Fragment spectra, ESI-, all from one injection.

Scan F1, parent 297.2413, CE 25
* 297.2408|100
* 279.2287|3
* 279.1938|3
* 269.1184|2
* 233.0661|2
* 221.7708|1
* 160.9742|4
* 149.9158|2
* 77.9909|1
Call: The ion is C18H33O3-. A better scan would help confirm this. tR 641 s.

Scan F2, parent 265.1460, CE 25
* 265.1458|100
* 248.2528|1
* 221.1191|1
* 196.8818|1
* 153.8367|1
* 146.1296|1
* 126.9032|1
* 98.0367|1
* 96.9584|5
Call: Likely inorganic or metal-containing ion. tR 641 s.

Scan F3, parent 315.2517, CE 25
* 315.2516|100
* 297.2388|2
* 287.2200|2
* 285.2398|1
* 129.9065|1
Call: Ion C18H35O4-, likely [M-H]- of C18H36O4; structure open. tR 642 s.

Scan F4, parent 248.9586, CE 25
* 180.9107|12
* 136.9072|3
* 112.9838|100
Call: Likely inorganic or metal-containing ion. A better scan would help confirm this. The spectrum may be mixed. tR 642 s.

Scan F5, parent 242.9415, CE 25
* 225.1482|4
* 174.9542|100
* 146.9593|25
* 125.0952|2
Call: Likely inorganic or metal-containing ion. A better scan would help confirm this. tR 642 s.

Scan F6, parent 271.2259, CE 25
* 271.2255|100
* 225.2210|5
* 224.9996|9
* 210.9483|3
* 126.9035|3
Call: The ion is C16H31O3-. A better scan would help confirm this. tR 643 s.

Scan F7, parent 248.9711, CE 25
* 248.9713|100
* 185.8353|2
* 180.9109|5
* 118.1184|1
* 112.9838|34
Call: Likely inorganic or metal-containing ion. The spectrum may be mixed. tR 644 s.

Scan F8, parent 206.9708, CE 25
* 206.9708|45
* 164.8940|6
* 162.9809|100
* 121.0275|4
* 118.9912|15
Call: Likely inorganic or metal-containing ion. A better scan would help confirm this. tR 645 s.

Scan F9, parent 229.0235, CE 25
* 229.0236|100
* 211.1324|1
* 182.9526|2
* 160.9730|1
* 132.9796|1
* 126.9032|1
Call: Likely inorganic or metal-containing ion. tR 645 s.

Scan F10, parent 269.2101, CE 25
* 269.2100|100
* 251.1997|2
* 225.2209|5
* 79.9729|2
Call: Ion formula probably C16H29O3-. A better scan would help confirm this. tR 646 s.
Possible structures for C16H30O3 [M-H]- (probability): 3-oxopalmitic acid, CCCCCCCCCCCCCC(=O)CC(=O)O, p=0.16; other, p=0.84
Peaks: 225.2209 C15H29O- (loss of CO2); 251.1997 C16H27O2- (loss of H2O); 269.2100 C16H29O3- precursor

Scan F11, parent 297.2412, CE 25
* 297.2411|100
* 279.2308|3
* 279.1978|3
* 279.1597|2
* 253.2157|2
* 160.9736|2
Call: The ion is C18H33O3-. tR 648 s.

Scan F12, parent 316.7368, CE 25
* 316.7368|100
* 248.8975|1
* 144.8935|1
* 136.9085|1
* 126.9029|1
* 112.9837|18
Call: Likely inorganic or metal-containing ion. tR 648 s.

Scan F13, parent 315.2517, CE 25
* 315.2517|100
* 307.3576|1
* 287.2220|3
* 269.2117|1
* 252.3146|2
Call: Ion formula probably C18H35O4-. tR 649 s.

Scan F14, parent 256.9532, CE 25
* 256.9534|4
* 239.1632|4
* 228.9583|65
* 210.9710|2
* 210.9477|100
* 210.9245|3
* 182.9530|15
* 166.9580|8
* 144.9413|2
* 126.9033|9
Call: Likely inorganic or metal-containing ion. tR 649 s.

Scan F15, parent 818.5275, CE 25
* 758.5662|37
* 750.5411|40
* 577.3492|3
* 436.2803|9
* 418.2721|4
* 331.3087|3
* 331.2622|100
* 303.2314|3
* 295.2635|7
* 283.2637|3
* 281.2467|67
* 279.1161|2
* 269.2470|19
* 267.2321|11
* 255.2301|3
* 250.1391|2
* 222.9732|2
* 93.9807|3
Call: Probably PE O-38:5, C43H78NO7P, as [M-H+HCOONa]-. This ion alone may not settle the call. The spectrum may be mixed. tR 649 s.
Peaks: 269.2470 C17H33O2-; 281.2467 C18H33O2-; 331.2622 C22H35O2-; 418.2721 C28H36NO2-

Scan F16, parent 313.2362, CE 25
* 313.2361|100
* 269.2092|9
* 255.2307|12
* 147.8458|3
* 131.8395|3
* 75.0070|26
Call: Ion C18H33O4-, likely [M-H]- of C18H34O4; structure open. tR 649 s.

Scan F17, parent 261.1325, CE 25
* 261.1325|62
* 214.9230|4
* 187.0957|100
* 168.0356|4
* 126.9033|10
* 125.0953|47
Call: The ion is C12H21O6-. A better scan would help confirm this. tR 649 s.
Peaks: 125.0953 C8H13O-; 187.0957 C9H15O4- (loss of C3H6O2); 261.1325 C12H21O6- precursor

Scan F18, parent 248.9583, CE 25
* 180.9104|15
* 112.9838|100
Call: Likely inorganic or metal-containing ion. A better scan would help confirm this. tR 650 s.

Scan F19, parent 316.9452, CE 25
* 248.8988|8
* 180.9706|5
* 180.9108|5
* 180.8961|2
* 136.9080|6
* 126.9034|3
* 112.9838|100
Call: Likely inorganic or metal-containing ion. The spectrum may be mixed. tR 650 s.

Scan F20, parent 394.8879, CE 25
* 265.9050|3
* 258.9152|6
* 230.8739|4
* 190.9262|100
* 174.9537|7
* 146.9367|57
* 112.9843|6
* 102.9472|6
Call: Likely inorganic or metal-containing ion. tR 651 s.

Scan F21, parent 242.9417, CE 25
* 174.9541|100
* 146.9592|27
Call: Likely inorganic or metal-containing ion. A better scan would help confirm this. tR 652 s.

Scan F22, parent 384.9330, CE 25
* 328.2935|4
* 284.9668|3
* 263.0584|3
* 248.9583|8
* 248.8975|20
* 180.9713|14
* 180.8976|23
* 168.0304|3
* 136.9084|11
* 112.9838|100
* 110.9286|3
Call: Likely inorganic or metal-containing ion. tR 652 s.

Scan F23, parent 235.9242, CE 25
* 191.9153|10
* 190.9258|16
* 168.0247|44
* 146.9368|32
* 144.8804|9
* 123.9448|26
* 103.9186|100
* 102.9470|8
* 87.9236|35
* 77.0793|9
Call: Likely inorganic or metal-containing ion. tR 652 s.

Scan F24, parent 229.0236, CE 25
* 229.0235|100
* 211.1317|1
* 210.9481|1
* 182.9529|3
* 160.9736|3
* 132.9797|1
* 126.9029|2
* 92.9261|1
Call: Likely inorganic or metal-containing ion. tR 652 s.

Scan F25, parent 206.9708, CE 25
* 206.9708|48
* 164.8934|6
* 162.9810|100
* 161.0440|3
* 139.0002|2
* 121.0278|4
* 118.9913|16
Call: Likely inorganic or metal-containing ion. A better scan would help confirm this. tR 653 s.

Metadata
Organism or sample type: Mus musculus
Mass spectrometer: Thermo Q Exactive Plus Orbitrap
Time: 16 weeks
Genotype: wild type
Method: negative mode, reversed phase C18
Material: liver
Treatment: high-fat diet
Run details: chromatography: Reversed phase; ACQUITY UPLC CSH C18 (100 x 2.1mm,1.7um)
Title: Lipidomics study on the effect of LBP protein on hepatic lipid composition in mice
